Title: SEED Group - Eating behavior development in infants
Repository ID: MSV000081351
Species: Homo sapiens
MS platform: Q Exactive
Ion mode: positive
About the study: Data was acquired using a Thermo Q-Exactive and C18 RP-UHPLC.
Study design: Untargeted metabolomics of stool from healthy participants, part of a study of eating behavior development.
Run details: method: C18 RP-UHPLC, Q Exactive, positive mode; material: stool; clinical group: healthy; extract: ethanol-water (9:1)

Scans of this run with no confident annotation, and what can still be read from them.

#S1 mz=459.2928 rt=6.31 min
# MAJOR [above 50% of base peak]
441.2818 [C22H42NaO7+], 459.2921 [C22H44NaO8+ (precursor)]
# MODERATE [15-50%]
89.0596 [C4H9O2+]
# MINOR [below 15%]
57.0703, 67.0544, 69.0700, 71.0857, 73.0285 [C3H5O2+], 81.0699 [C6H9+], 83.0856, 87.0439 [C4H7O2+], 93.0699, 95.0853 [C7H11+], 105.0696, 107.0852 [C8H11+], 109.1010, 119.0853 [C9H11+], 121.1008, 133.0856, 133.1011, 135.1166, 137.0625, 147.1167 [C11H15+], 149.1323, 159.1164, 161.1322 [C12H17+], 175.1489, 177.1118, 199.1687, 203.1792 [C15H23+], 227.1989, 228.2041, 243.2106, 315.1415, 442.2859, 447.3447
Interpretation: Tentatively CCCCCCCCCCOCCOCCOCCOCCOCCOCC(=O)O or a related isomer (C22H44O8, [M+Na]+). A better scan would help confirm this.
Structure candidates for C22H44O8 [M+Na]+, most likely first: CCCCCCCCCCOCCOCCOCCOCCOCCOCC(=O)O: 0.55; other: 0.45

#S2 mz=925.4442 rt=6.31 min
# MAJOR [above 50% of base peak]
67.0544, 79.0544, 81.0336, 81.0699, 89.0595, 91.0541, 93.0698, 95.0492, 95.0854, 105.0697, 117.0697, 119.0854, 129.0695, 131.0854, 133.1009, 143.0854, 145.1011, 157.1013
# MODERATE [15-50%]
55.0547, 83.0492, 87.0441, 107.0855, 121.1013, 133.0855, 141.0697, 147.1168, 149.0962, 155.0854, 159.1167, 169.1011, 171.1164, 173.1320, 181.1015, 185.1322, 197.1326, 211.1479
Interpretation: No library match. Formula: undetermined. Low-mass fragments fit 173.1320 C13H17+, 171.1164 C13H15+, 169.1011 C13H13+, 159.1167 C12H15+, 157.1013 C12H13+, 155.0854 C12H11+, 149.0962 C10H13O+, 147.1168 C11H15+, 145.1011 C11H13+, 143.0854 C11H11+, 141.0697 C11H9+, 131.0854 C10H11+, 129.0695 C10H9+, 121.1013 C9H13+, 119.0854 C9H11+, 117.0697 C9H9+, 107.0855 C8H11+, 105.0697 C8H9+, 95.0854 C7H11+, 95.0492 C6H7O+, 93.0698 C7H9+, 91.0541 C7H7+, 89.0595 C4H9O2+, 87.0441 C4H7O2+, 83.0492 C5H7O+, 81.0699 C6H9+, 81.0336 C5H5O+, 79.0544 C6H7+, 67.0544 C5H7+, 55.0547 C4H7+.

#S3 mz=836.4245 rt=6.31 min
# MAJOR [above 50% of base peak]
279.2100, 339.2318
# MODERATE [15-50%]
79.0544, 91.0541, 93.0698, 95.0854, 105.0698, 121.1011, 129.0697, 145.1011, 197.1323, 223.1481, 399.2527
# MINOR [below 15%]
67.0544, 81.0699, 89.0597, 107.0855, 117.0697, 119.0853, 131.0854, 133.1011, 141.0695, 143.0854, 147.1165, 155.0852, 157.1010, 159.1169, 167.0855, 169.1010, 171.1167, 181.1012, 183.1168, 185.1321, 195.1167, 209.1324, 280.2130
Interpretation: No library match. Formula: undetermined. Low-mass fragments fit 171.1167 C13H15+, 169.1010 C13H13+, 159.1169 C12H15+, 157.1010 C12H13+, 155.0852 C12H11+, 147.1165 C11H15+, 145.1011 C11H13+, 143.0854 C11H11+, 141.0695 C11H9+, 131.0854 C10H11+, 129.0697 C10H9+, 121.1011 C9H13+, 119.0853 C9H11+, 117.0697 C9H9+, 107.0855 C8H11+, 105.0698 C8H9+, 95.0854 C7H11+, 93.0698 C7H9+, 91.0541 C7H7+, 89.0597 C4H9O2+, 81.0699 C6H9+, 79.0544 C6H7+, 67.0544 C5H7+.

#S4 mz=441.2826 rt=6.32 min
# MAJOR [above 50% of base peak]
441.2821 [C22H42NaO7+ (precursor)]
# MODERATE [15-50%]
195.1125
# MINOR [below 15%]
57.0703 [C4H9+], 67.0544 [C5H7+], 71.0858 [C5H11+], 81.0700 [C6H9+], 85.0283 [C4H5O2+], 87.0441 [C4H7O2+], 89.0597 [C4H9O2+], 91.0539 [C7H7+], 93.0698 [C7H9+], 95.0854 [C7H11+], 105.0697 [C8H9+], 107.0855 [C8H11+], 109.0760, 109.1013 [C8H13+], 119.0851 [C9H11+], 121.1010 [C9H13+], 123.1164 [C9H15+], 133.0858, 133.1008, 135.1163 [C10H15+], 145.1010 [C11H13+], 147.1167 [C11H15+], 149.1324 [C11H17+], 159.1172 [C12H15+], 161.1321 [C12H17+], 173.1322 [C13H17+], 187.1480 [C14H19+], 196.1160, 203.1792 [C15H23+], 243.2103, 261.2214, 395.2139, 399.1949, 400.1964
Interpretation: Ion formula probably C22H42NaO7+. Another ion of the same compound would help confirm this.

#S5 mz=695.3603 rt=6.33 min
# MAJOR [above 50% of base peak]
89.0596 [C4H9O2+], 133.0857
# MODERATE [15-50%]
57.0702 [C4H9+], 67.0545 [C5H7+], 71.0858 [C5H11+], 79.0543 [C6H7+], 81.0700 [C6H9+], 87.0440 [C4H7O2+], 91.0541 [C7H7+], 93.0697 [C7H9+], 95.0854 [C7H11+], 105.0698 [C8H9+], 107.0854 [C8H11+], 119.0853 [C9H11+], 121.1010 [C9H13+], 131.0854 [C10H11+], 133.1009, 145.1011 [C11H13+], 147.1166 [C11H15+], 159.1167 [C12H15+], 173.1321 [C13H17+], 177.1121 [C8H17O4+], 395.2560 [C24H36NaO3+], 455.2768 [C26H40NaO5+], 515.2986 [C28H44NaO7+], 575.3201, 635.3403 [C32H52NaO11+], 695.3601 [C34H56NaO13+ (precursor)]
# MINOR [below 15%]
73.0286 [C3H5O2+], 73.0650 [C4H9O+], 109.1011 [C8H13+], 117.0697 [C9H9+], 121.0646 [C8H9O+], 135.1171 [C10H15+], 157.1009 [C12H13+], 447.3451
Interpretation: Ion formula probably C34H56NaO13+. Another ion of the same compound would help confirm this.

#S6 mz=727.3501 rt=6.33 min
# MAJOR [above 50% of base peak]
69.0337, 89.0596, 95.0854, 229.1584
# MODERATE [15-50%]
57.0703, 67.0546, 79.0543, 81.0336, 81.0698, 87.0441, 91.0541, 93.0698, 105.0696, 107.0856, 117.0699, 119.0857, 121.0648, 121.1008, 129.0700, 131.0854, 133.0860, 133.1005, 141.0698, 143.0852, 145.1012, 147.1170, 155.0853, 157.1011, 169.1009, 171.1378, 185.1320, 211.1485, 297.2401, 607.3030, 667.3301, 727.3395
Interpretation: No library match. Formula candidates: C36H55O15+ (score 0.13, explains 100%). Neutral losses: C2H4O2 to 667.3301. Low-mass fragments fit 171.1378 C10H19O2+, 169.1009 C13H13+, 157.1011 C12H13+, 155.0853 C12H11+, 147.1170 C11H15+, 145.1012 C11H13+, 143.0852 C11H11+, 141.0698 C11H9+, 131.0854 C10H11+, 129.0700 C10H9+, 121.1008 C9H13+, 121.0648 C8H9O+, 119.0857 C9H11+, 117.0699 C9H9+, 107.0856 C8H11+, 105.0696 C8H9+, 95.0854 C7H11+, 93.0698 C7H9+, 91.0541 C7H7+, 89.0596 C4H9O2+, 87.0441 C4H7O2+, 81.0698 C6H9+, 81.0336 C5H5O+, 79.0543 C6H7+, 69.0337 C4H5O+, 67.0546 C5H7+, 57.0703 C4H9+.

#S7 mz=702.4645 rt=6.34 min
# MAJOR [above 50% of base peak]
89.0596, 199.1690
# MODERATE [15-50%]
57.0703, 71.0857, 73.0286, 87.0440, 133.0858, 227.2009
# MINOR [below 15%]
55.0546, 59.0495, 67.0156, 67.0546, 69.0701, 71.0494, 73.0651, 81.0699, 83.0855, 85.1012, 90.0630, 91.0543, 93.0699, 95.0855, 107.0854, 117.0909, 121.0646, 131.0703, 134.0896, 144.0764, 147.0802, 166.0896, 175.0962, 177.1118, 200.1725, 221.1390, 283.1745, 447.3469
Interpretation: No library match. Formula: undetermined. Low-mass fragments fit 131.0703 C6H11O3+, 121.0646 C8H9O+, 117.0909 C6H13O2+, 95.0855 C7H11+, 93.0699 C7H9+, 89.0596 C4H9O2+, 87.0440 C4H7O2+, 85.1012 C6H13+, 83.0855 C6H11+, 73.0651 C4H9O+, 73.0286 C3H5O2+, 71.0857 C5H11+, 71.0494 C4H7O+, 69.0701 C5H9+, 57.0703 C4H9+.

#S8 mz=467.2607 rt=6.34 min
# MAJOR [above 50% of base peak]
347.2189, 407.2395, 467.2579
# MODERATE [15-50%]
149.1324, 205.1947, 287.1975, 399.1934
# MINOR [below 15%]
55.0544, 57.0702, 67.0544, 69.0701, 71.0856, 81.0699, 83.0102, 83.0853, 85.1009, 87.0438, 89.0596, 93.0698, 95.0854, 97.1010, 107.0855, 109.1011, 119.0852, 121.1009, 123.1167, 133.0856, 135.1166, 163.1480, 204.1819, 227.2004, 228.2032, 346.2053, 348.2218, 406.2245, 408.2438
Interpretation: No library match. Formula candidates: C23H40NaO8+ (score 0.21, explains 87%). Neutral losses: C2H4O2 to 407.2395, C6H12O6 to 287.1975. Low-mass fragments fit 163.1480 C12H19+, 149.1324 C11H17+, 135.1166 C10H15+, 123.1167 C9H15+, 121.1009 C9H13+, 109.1011 C8H13+, 107.0855 C8H11+, 95.0854 C7H11+, 93.0698 C7H9+, 89.0596 C4H9O2+, 81.0699 C6H9+, 71.0856 C5H11+, 69.0701 C5H9+, 57.0702 C4H9+.

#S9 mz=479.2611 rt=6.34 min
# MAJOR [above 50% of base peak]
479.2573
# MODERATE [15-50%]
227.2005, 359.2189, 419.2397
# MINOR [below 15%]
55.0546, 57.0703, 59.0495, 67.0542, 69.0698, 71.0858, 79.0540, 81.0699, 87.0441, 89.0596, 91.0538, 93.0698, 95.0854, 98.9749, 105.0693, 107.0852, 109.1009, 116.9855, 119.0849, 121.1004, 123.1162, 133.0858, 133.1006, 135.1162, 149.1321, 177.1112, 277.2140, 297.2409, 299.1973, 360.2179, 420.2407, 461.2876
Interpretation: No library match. Formula candidates: C24H40NaO8+ (score 0.22, explains 92%). Neutral losses: C2H4O2 to 419.2397, C6H12O6 to 299.1973. Low-mass fragments fit 135.1162 C10H15+, 123.1162 C9H15+, 121.1004 C9H13+, 119.0849 C9H11+, 109.1009 C8H13+, 107.0852 C8H11+, 95.0854 C7H11+, 93.0698 C7H9+, 91.0538 C7H7+, 89.0596 C4H9O2+, 87.0441 C4H7O2+, 81.0699 C6H9+, 71.0858 C5H11+, 69.0698 C5H9+, 67.0542 C5H7+, 59.0495 C3H7O+, 57.0703 C4H9+.

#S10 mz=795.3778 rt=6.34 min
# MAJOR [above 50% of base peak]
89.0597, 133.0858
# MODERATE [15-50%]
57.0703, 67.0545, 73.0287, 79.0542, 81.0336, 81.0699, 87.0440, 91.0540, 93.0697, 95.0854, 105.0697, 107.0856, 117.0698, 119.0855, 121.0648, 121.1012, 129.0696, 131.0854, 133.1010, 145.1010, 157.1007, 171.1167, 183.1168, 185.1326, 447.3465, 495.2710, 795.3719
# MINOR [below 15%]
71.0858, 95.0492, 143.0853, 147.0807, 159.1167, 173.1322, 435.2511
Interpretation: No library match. Formula: undetermined. Low-mass fragments fit 173.1322 C13H17+, 171.1167 C13H15+, 159.1167 C12H15+, 157.1007 C12H13+, 145.1010 C11H13+, 143.0853 C11H11+, 131.0854 C10H11+, 129.0696 C10H9+, 121.1012 C9H13+, 121.0648 C8H9O+, 119.0855 C9H11+, 117.0698 C9H9+, 107.0856 C8H11+, 105.0697 C8H9+, 95.0854 C7H11+, 95.0492 C6H7O+, 93.0697 C7H9+, 91.0540 C7H7+, 89.0597 C4H9O2+, 87.0440 C4H7O2+, 81.0699 C6H9+, 81.0336 C5H5O+, 79.0542 C6H7+, 73.0287 C3H5O2+, 71.0858 C5H11+, 67.0545 C5H7+, 57.0703 C4H9+.

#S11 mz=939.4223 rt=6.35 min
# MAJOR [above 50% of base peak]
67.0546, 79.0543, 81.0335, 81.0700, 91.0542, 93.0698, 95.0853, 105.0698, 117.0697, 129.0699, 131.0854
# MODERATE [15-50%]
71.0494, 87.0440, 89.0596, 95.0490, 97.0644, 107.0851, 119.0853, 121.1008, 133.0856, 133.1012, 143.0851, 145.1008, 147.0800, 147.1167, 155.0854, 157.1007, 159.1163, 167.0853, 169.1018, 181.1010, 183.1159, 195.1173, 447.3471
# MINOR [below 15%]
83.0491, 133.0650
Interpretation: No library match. Formula: undetermined. Low-mass fragments fit 159.1163 C12H15+, 157.1007 C12H13+, 155.0854 C12H11+, 147.1167 C11H15+, 145.1008 C11H13+, 143.0851 C11H11+, 131.0854 C10H11+, 129.0699 C10H9+, 121.1008 C9H13+, 119.0853 C9H11+, 117.0697 C9H9+, 107.0851 C8H11+, 105.0698 C8H9+, 97.0644 C6H9O+, 95.0853 C7H11+, 95.0490 C6H7O+, 93.0698 C7H9+, 91.0542 C7H7+, 89.0596 C4H9O2+, 87.0440 C4H7O2+, 83.0491 C5H7O+, 81.0700 C6H9+, 81.0335 C5H5O+, 79.0543 C6H7+, 71.0494 C4H7O+, 67.0546 C5H7+.

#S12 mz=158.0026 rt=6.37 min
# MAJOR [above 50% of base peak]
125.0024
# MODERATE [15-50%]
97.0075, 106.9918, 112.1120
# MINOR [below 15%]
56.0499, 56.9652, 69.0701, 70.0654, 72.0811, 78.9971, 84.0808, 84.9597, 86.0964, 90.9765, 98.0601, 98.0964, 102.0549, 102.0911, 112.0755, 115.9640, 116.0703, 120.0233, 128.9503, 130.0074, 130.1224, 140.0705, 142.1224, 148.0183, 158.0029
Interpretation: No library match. Formula: undetermined.

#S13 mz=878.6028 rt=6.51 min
# MAJOR [above 50% of base peak]
227.2003 [C14H27O2+]
# MODERATE [15-50%]
89.0596 [C4H9O2+]
# MINOR [below 15%]
57.0702, 71.0856, 73.0649, 87.0440 [C4H7O2+], 95.0854, 131.0700, 133.0857, 177.1118, 228.2036, 271.2260
Interpretation: Likely CCCCCCCCCCCC(=O)OCCOCCOCCOCCOCCOCCOCCOCCOCCOCCOCCOCCOCCOCCOCCO or a close isomer (C42H84O17, [M+NH4]+). Class: Fatty Acyls.
Structure candidates for C42H84O17 [M+NH4]+, most likely first: CCCCCCCCCCCC(=O)OCCOCCOCCOCCOCCOCCOCCOCCOCCOCCOCCOCCOCCOCCOCCO: 0.75; other: 0.25

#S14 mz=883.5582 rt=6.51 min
# MAJOR [above 50% of base peak]
883.5561 [C42H84NaO17+ (precursor)]
# MODERATE [15-50%]
87.0441 [C4H7O2+], 89.0596 [C4H9O2+], 133.0856, 227.2001 [C14H27O2+], 228.2043
# MINOR [below 15%]
57.0704 [C4H9+], 71.0858 [C5H11+], 75.9168, 79.0545 [C6H7+], 81.0336 [C5H5O+], 81.0701 [C6H9+], 85.1011 [C6H13+], 91.0539 [C7H7+], 93.0698 [C7H9+], 95.0490 [C6H7O+], 107.0852 [C8H11+], 131.0698 [C6H11O3+], 177.1115 [C8H17O4+], 183.1860, 229.2067, 519.7786, 565.3471
Interpretation: Tentatively CCCCCCCCCCCC(=O)OCCOCCOCCOCCOCCOCCOCCOCCOCCOCCOCCOCCOCCOCCOCCO or a related isomer (C42H84O17, [M+Na]+).
Structure candidates for C42H84O17 [M+Na]+, most likely first: CCCCCCCCCCCC(=O)OCCOCCOCCOCCOCCOCCOCCOCCOCCOCCOCCOCCOCCOCCOCCO: 0.67; other: 0.33

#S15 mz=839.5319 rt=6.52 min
# MAJOR [above 50% of base peak]
839.5333 [C40H80NaO16+ (precursor)]
# MODERATE [15-50%]
89.0596 [C4H9O2+], 228.2043
# MINOR [below 15%]
61.8996, 73.0284 [C3H5O2+], 87.0441 [C4H7O2+], 103.0380 [C4H7O3+], 131.0698 [C6H11O3+], 133.0857, 177.1119 [C8H17O4+], 216.1836, 227.2002 [C14H27O2+], 229.2081, 241.2177, 588.7678, 592.3660, 650.2339, 658.4250
Interpretation: Tentatively CCCCCCCCCCCC(=O)OCCOCCOCCOCCOCCOCCOCCOCCOCCOCCOCCOCCOCCOCCO or a related isomer (C40H80O16, [M+Na]+).
Structure candidates for C40H80O16 [M+Na]+, most likely first: CCCCCCCCCCCC(=O)OCCOCCOCCOCCOCCOCCOCCOCCOCCOCCOCCOCCOCCOCCO: 0.57; other: 0.43
